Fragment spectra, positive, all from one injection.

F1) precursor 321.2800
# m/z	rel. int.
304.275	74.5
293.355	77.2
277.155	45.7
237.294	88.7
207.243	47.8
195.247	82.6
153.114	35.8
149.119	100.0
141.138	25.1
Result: Tentative composition C21H37O2+. This scan alone may not settle the call. Some main peaks are unassigned, so the spectrum may be mixed. RT 19.4 min.

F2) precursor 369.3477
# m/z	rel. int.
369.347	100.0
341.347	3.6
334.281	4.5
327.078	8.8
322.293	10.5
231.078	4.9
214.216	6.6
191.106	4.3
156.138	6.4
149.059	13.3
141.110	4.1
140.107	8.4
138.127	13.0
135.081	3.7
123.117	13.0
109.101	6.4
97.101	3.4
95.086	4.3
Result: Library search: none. Formula: undetermined. Small ions: 138.127 C9H16N+, 123.117 C9H15+, 109.101 C8H13+, 97.101 C7H13+, 95.086 C7H11+. RT 19.4 min.

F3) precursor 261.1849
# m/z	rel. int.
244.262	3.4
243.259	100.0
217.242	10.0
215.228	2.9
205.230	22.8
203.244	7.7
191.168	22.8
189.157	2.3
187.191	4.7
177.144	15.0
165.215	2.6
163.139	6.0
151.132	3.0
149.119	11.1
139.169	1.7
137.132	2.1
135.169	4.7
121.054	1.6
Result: Composition C17H25O2+; not identified further. This scan alone may not settle the call. Some main peaks are unassigned, so the spectrum may be mixed. RT 19.6 min.

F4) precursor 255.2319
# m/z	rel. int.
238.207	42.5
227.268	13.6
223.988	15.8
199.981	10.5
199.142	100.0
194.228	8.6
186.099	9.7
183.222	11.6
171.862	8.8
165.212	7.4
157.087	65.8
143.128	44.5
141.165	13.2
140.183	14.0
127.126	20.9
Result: Tentative composition C16H31O2+. This scan alone may not settle the call. Some main peaks are unassigned, so the spectrum may be mixed. RT 20.1 min.

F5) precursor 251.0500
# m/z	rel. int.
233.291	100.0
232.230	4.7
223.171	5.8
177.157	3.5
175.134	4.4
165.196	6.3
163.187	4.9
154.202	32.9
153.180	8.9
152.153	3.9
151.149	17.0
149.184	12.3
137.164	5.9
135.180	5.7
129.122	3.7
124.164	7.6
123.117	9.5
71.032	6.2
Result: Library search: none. Formula: undetermined. RT 20.5 min.

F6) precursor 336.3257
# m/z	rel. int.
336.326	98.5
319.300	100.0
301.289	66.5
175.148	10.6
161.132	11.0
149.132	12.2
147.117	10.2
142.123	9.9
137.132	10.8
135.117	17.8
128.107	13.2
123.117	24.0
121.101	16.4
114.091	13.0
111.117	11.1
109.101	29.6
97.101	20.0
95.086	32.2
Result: Assigned ions: 319.300 C22H39O+, 301.289 C22H37+. Tentatively the lipid FA 22:2 amide (C22H41NO, [M+H]+). (p = 0.81). RT 20.6 min.

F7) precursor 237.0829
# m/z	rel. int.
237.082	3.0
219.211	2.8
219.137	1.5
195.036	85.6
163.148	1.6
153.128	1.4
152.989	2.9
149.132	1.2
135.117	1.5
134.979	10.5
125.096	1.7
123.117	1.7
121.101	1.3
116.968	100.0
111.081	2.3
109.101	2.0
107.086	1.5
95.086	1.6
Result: Probably not a sample metabolite as such: calcium adduct ion, CaC8H21O3S+. (p = 0.93). RT 20.7 min.

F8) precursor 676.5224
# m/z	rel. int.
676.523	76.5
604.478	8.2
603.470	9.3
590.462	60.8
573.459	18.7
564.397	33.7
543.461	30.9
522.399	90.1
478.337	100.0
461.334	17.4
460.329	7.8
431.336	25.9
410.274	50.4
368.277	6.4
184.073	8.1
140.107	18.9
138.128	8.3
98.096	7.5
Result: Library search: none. Formula: undetermined. Small ions: 138.128 C9H16N+, 98.096 C6H12N+. RT 20.9 min.

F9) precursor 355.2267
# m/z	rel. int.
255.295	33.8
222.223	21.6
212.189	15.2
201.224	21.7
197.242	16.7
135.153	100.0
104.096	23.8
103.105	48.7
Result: Composition C23H31O3+; not identified further. This scan alone may not settle the call. Some main peaks are unassigned, so the spectrum may be mixed. RT 21.2 min.

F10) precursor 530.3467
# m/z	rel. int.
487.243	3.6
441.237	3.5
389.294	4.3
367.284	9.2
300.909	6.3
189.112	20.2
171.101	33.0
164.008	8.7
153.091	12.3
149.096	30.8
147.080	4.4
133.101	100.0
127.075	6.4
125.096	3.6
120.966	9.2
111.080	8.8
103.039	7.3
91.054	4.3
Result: Fragments: 189.112 C9H17O4+, 171.101 C9H15O3+, 149.096 C10H13O+, 133.101 C10H13+. Likely formula C31H44O6 ([M+NH4]+, ion C31H48NO6+). (p = 0.84). RT 21.2 min.

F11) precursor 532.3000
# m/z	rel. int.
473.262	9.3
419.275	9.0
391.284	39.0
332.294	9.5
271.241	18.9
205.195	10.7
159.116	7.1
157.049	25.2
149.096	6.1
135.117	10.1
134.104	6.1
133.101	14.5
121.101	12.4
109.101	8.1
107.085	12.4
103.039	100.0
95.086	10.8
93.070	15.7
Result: Main product ions: 391.284 C24H39O4+, 271.241 C20H31+, 157.049 C7H9O4+, 103.039 C4H7O3+. Tentative composition C26H47NO8P+. Likely class: Glycerophospholipids. (p = 0.83). RT 21.3 min.

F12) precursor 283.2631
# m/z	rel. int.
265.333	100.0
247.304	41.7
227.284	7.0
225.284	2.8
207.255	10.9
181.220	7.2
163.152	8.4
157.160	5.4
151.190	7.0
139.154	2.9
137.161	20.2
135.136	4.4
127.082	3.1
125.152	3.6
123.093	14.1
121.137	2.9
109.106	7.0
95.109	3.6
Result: Composition C18H35O2+; not identified further. This scan alone may not settle the call. Some main peaks are unassigned, so the spectrum may be mixed. RT 21.7 min.

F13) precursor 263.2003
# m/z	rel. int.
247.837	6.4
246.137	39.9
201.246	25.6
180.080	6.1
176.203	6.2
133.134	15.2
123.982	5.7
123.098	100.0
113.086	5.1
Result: Composition C17H27O2+; not identified further. This scan alone may not settle the call. Some main peaks are unassigned, so the spectrum may be mixed. RT 21.7 min.

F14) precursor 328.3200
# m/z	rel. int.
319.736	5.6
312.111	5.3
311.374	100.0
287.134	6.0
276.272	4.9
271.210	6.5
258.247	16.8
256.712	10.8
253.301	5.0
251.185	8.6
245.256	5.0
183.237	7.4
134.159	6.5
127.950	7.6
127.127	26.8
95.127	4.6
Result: Composition C20H42NO2+; not identified further. Some main peaks are unassigned, so the spectrum may be mixed. RT 21.8 min.

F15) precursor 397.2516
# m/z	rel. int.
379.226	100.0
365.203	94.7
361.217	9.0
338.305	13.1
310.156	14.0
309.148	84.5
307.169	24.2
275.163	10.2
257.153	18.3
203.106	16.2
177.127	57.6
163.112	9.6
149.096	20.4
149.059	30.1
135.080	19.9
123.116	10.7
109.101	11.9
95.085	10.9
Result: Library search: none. Formula: undetermined. Small ions: 123.116 C9H15+, 109.101 C8H13+, 95.085 C7H11+. RT 21.8 min.

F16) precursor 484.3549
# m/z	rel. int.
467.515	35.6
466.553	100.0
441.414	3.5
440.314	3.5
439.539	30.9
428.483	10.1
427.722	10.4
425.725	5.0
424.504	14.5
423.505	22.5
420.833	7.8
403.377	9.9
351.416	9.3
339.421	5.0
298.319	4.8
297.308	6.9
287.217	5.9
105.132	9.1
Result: Tentative composition C24H53NO6P+. What was isolated is the M+2 isotope of that ion. RT 21.9 min.

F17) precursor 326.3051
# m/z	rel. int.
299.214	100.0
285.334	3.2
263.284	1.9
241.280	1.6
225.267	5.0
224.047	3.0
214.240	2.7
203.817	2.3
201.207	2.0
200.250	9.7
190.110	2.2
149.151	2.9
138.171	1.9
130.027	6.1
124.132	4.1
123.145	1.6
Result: Composition C20H40NO2+; not identified further. Some main peaks are unassigned, so the spectrum may be mixed. RT 22.1 min.

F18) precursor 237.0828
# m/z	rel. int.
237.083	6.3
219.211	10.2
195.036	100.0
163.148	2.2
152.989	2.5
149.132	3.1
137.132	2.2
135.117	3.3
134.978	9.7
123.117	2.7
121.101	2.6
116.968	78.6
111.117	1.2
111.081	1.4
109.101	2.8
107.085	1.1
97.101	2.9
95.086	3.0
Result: Probably not a sample metabolite as such: calcium adduct ion, CaC8H21O3S+. (p = 0.93). RT 22.2 min.

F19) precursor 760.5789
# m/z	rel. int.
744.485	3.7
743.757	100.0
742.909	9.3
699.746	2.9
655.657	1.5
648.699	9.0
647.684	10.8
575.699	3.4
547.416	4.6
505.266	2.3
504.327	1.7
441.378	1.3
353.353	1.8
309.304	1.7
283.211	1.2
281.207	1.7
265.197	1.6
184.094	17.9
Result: Tentative composition C38H82NO13+. This scan alone may not settle the call. Some main peaks are unassigned, so the spectrum may be mixed. RT 22.3 min.

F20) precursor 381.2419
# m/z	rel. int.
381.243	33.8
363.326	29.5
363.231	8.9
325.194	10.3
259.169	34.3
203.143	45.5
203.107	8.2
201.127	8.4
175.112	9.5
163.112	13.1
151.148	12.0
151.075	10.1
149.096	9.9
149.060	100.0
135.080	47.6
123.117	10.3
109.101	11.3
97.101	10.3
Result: Peaks explained: 149.060 C9H9O2+, 135.080 C9H11O+. Tentative composition C25H33O3+. (p = 0.89). RT 22.4 min.

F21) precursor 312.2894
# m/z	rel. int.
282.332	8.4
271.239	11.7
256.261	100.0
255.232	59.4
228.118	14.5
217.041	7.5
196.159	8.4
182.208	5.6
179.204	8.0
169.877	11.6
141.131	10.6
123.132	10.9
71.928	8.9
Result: Composition C19H38NO2+; not identified further. RT 22.4 min.

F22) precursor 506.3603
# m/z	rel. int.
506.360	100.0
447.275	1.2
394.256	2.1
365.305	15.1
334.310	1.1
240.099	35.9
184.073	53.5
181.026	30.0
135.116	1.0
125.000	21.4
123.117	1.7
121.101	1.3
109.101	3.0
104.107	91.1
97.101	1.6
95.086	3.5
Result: Main product ions: 365.305 C23H41O3+, 240.099 C8H19NO5P+, 184.073 C5H15NO4P+, 181.026 C5H10O5P+, 125.000 C2H6O4P+, 104.107 C5H14NO+. Likely formula C26H52NO6P ([M+H]+, ion C26H53NO6P+). Likely class: Glycerophospholipids. (p = 0.98). RT 22.4 min.

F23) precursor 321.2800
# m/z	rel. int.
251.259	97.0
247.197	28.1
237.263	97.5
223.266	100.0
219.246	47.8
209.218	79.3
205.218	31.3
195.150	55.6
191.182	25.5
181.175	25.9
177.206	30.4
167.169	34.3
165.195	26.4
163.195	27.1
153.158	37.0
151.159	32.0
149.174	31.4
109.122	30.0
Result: Tentative composition C21H37O2+. This scan alone may not settle the call. Some main peaks are unassigned, so the spectrum may be mixed. RT 22.5 min.

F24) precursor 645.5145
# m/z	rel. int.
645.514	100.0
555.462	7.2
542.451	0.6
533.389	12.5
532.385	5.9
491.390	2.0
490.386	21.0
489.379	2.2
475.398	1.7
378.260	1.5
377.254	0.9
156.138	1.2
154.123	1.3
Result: Likely inorganic or metal-containing ion. This scan alone may not settle the call. (p = 0.75). RT 22.9 min.

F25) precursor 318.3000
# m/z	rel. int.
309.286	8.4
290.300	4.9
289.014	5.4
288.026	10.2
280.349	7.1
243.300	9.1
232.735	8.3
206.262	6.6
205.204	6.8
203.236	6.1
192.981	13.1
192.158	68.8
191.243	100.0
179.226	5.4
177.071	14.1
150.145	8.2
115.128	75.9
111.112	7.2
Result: Tentative composition C18H40NO3+. Some main peaks are unassigned, so the spectrum may be mixed. RT 23.6 min.

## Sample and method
Organism: Homo sapiens
Instrument: LTQ Orbitrap Velos
Time: 12 h
Material: primary human airway epithelial cells
Method: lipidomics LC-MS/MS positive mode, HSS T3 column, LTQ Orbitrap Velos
Treatment: mock infection
Dataset: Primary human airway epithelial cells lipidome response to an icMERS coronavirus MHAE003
